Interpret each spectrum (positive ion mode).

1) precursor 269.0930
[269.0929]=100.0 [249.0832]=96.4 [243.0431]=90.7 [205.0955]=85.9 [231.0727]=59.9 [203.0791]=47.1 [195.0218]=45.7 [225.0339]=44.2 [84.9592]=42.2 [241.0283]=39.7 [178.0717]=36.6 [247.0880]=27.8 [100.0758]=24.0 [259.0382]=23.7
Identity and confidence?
The ion is C10H18N2NaO3S+. Another ion of the same compound would help confirm this. Elutes at 4.4 min.

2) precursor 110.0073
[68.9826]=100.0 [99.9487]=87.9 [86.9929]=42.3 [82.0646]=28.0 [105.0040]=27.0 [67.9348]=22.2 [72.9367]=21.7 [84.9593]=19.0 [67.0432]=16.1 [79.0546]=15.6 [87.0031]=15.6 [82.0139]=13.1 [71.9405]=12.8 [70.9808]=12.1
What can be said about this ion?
Reads as inorganic or metal-containing ion. This scan alone may not settle the call. Elutes at 1.4 min.

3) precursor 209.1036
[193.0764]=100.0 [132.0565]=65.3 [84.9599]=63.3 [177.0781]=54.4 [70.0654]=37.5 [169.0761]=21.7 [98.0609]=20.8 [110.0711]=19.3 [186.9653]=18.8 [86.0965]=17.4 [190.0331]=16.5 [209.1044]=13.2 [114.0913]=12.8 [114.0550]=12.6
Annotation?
Neutral losses: CH4O to 177.0781. By mass alone: 114.0913 C6H12NO+, 114.0550 C5H8NO2+, 110.0711 C5H8N3+, 98.0609 C5H8NO+, 86.0965 C5H12N+, 70.0654 C4H8N+. Commonly read as 110.0711 (histidine immonium), 86.0965 (leucine or isoleucine immonium), 70.0654 (proline immonium), though other structures fit. Elutes at 2.4 min.

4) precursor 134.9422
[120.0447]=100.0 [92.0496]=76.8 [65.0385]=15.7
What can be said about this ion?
Unassigned. Elutes at 1.3 min.

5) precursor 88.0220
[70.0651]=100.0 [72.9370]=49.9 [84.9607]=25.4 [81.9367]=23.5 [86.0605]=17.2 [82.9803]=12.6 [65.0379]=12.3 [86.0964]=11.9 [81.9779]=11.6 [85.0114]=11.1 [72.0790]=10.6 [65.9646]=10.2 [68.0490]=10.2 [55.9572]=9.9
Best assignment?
No confident match or formula. Elutes at 1.4 min.

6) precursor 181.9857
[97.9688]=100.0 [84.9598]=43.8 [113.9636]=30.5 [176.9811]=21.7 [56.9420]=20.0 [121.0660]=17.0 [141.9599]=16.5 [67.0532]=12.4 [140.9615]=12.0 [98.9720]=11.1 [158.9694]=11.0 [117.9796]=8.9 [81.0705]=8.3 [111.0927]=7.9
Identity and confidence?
Reads as inorganic or metal-containing ion. Elutes at 1.3 min.

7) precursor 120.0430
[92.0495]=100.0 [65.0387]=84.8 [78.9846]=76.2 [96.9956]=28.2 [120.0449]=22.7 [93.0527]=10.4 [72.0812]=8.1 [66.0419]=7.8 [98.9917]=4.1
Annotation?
Neutral losses: CO to 92.0495. By mass alone: 92.0495 C6H6N+, 65.0387 C5H5+. Elutes at 1.6 min.

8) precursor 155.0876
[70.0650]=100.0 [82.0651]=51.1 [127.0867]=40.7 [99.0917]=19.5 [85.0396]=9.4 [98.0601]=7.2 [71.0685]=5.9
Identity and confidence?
No annotation. Elutes at 3.7 min.

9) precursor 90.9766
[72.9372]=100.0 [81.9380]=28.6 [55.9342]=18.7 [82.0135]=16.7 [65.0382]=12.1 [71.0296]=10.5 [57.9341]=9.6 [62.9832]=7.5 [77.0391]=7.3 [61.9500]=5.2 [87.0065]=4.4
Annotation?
Reads as inorganic or metal-containing ion. Elutes at 2.2 min.

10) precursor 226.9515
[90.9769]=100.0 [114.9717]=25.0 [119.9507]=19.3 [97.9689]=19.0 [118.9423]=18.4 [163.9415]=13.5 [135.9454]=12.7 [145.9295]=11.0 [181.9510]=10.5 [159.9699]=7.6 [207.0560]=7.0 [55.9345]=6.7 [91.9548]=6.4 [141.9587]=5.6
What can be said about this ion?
Reads as inorganic or metal-containing ion. Elutes at 2.2 min.

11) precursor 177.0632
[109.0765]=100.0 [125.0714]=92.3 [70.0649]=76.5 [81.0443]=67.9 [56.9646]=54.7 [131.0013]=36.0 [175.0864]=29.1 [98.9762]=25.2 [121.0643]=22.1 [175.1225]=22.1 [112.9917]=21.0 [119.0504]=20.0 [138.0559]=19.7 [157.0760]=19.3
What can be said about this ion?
Best ion formula, uncertain: C7H10N2NaO2+. Another ion of the same compound would help confirm this. Elutes at 2.7 min.

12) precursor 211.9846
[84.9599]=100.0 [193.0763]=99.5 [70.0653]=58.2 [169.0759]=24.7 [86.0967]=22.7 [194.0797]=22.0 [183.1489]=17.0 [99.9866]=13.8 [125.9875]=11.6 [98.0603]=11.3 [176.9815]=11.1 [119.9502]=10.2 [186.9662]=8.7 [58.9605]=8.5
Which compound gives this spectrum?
Not annotated. Elutes at 3.6 min.

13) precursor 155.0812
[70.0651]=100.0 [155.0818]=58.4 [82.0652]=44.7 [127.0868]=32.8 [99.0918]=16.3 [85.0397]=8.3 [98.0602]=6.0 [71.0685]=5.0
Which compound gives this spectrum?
Likely Cyclo-prolylglycine, O=C1NCC(=O)N2CCCC12 or a close isomer (C7H10N2O2, [M+H]+). Likely class: Carboxylic acids and derivatives. Elutes at 3.7 min.
Structure candidates for C7H10N2O2 [M+H]+, most likely first: Cyclo-prolylglycine, O=C1NCC(=O)N2CCCC12 45%; something else 55%
Peaks: 70.0651: C4H8N+ (C3H3NO2 lost); 82.0652: C5H8N+ (C2H3NO2 lost); 85.0397: C3H5N2O+ (C4H6O lost); 98.0602: C5H8NO+ (C2H3NO lost); 99.0918: C5H11N2+ (C2O2 lost); 127.0868: C6H11N2O+ (CO lost); 155.0818: C7H11N2O2+ precursor

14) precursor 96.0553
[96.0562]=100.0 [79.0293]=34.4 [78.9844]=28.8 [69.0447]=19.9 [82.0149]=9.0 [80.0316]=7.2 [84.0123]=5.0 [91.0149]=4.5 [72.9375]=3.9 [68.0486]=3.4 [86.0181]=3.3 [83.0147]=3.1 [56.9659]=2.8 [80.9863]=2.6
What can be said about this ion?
Best ion formula, uncertain: C4H6N3+. Elutes at 3.6 min.

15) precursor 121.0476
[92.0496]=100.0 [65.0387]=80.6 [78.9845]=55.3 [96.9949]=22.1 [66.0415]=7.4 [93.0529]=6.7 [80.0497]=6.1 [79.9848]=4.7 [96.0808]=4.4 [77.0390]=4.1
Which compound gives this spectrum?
Ion C7H6NO+, likely [M+H-H2O]+ of C7H7NO2; structure open. The selected precursor is its M+1 isotope peak. Elutes at 1.4 min.

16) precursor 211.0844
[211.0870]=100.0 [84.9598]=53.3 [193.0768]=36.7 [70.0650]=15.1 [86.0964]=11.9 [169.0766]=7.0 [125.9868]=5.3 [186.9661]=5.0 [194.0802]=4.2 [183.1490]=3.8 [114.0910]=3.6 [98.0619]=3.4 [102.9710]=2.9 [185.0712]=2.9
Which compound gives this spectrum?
Probably not a sample metabolite as such: calcium adduct ion, CaC7H18NO2Na+. Elutes at 1.2 min.

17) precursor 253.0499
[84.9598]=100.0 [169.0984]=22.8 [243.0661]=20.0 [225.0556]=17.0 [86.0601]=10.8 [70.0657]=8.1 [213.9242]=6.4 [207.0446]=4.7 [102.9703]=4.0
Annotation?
Neutral losses: CO to 225.0556. By mass alone: 86.0601 C4H8NO+, 70.0657 C4H8N+. Elutes at 4.3 min.

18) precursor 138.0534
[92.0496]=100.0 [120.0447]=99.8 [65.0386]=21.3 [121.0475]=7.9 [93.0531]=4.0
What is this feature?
By mass alone: 92.0496 C6H6N+, 65.0386 C5H5+. Elutes at 1.7 min.

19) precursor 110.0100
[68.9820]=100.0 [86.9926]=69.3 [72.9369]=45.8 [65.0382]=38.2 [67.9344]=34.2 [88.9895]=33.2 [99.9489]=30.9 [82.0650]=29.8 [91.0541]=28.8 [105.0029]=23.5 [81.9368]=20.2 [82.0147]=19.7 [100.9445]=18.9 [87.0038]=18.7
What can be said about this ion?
Neutral losses: CO to 82.0147. Elutes at 1.7 min.

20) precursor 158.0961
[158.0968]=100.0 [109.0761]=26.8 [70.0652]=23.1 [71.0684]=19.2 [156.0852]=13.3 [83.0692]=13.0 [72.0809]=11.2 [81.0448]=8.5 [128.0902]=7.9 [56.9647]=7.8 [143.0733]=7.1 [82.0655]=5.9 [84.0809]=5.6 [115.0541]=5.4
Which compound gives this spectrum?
Ion C11H12N+, likely [M+H]+ of C11H11N; structure open. Elutes at 2.9 min.

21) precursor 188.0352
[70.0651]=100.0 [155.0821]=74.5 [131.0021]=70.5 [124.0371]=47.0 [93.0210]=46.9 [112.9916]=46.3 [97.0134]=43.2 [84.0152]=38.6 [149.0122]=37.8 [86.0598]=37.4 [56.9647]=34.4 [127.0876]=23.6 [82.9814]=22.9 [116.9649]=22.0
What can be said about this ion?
Best ion formula, uncertain: C5H11NNaO3S+. This spectrum alone may not be enough to confirm it. Elutes at 2.5 min.
Structure candidates for C5H11NO3S [M+Na]+, most likely first: Methionine sulfoxide, C[S+]([O-])CCC(N)C(=O)O 48%; something else 52%
Peaks: 70.0651: C4H8N+; 86.0598: C4H8NO+; 124.0371: C4H7NNaO2+ (CH4OS lost)

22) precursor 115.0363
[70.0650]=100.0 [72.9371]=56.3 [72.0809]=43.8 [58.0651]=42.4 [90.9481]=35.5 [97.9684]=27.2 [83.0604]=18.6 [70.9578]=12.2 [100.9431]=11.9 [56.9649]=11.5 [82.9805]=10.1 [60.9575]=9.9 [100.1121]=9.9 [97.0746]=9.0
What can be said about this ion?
No annotation. Elutes at 2.5 min.

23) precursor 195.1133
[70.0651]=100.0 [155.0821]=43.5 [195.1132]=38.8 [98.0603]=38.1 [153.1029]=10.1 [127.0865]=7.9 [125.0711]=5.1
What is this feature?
Ion C10H15N2O2+, likely [M+H]+ of C10H14N2O2; structure open. Elutes at 3.9 min.
Structure candidates for C10H14N2O2 [M+H]+, most likely first: O=C1C2CCCN2C(=O)C2CCCN12 60%; something else 40%
Peaks: 70.0651: C4H8N+; 98.0603: C5H8NO+ (C5H7NO lost); 125.0711: C6H9N2O+ (C4H6O lost); 127.0865: C6H11N2O+ (C4H4O lost); 153.1029: C8H13N2O+ (C2H2O lost); 155.0821: C7H11N2O2+ (C3H4 lost); 195.1132: C10H15N2O2+ precursor

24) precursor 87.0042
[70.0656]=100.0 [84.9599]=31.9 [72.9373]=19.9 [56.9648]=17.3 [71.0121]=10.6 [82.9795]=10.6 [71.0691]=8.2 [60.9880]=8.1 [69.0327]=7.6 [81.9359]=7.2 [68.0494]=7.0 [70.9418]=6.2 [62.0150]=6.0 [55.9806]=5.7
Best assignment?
Reads as inorganic or metal-containing ion. This scan alone may not settle the call. Elutes at 1.4 min.

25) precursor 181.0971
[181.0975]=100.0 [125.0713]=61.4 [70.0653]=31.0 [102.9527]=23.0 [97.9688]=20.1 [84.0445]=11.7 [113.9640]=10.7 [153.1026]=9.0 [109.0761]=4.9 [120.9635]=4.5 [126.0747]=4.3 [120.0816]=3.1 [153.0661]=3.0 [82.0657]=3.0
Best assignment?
Best ion formula, uncertain: C9H13N2O2+. Elutes at 4.1 min.
Peaks: 70.0653: C4H8N+; 82.0657: C5H8N+ (C4H5NO2 lost); 84.0445: C4H6NO+ (C5H7NO lost); 109.0761: C6H9N2+ (C3H4O2 lost); 120.0816: C8H10N+ (CH3NO2 lost); 125.0713: C6H9N2O+ (C3H4O lost); 153.0661: C7H9N2O2+ (C2H4 lost); 153.1026: C8H13N2O+ (CO lost); 181.0975: C9H13N2O2+ precursor

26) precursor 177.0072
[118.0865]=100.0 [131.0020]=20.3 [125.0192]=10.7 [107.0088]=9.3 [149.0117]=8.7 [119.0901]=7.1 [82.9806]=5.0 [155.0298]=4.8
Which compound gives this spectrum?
Neutral losses: CH2O2 to 131.0020. Elutes at 2.4 min.

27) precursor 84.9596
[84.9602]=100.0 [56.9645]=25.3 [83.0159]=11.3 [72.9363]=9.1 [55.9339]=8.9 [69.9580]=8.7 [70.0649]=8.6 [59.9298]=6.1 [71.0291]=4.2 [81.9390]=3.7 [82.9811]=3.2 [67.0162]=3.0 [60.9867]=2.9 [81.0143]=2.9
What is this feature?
Reads as inorganic or metal-containing ion. This scan alone may not settle the call. Elutes at 2.0 min.

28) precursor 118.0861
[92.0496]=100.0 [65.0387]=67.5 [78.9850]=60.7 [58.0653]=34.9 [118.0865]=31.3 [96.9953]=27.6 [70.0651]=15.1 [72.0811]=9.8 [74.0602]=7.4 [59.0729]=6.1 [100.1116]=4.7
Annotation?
The ion is C5H12NO2+. Some main peaks are unassigned, so the spectrum may be mixed. Elutes at 2.4 min.

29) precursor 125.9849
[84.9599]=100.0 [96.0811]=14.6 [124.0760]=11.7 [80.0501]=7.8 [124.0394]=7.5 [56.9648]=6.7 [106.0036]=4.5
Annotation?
Unassigned. Elutes at 1.0 min.

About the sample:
Organism: Pseudomonas aurantiaca
MS platform: maXis
Preparation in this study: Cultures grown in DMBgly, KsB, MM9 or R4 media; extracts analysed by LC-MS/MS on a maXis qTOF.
Sample: medium: KsB; strain: PB-St2
Study: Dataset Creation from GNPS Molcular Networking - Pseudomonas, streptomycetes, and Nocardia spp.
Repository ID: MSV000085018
